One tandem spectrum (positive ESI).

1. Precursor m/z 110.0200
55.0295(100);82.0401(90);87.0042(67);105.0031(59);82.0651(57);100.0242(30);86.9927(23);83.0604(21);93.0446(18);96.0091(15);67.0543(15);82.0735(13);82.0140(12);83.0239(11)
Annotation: Probably not a sample metabolite as such: magnesium adduct ion, MgC2H4N3O+. This scan alone may not settle the call. It comes off at 455 s.

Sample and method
Organism or sample type: Homo sapiens
Preparation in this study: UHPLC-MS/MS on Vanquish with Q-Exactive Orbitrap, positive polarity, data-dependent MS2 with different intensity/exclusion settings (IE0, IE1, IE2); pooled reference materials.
This injection: material: meconium; method: LC-MS/MS positive, data-dependent MS2 setting IE1
Project: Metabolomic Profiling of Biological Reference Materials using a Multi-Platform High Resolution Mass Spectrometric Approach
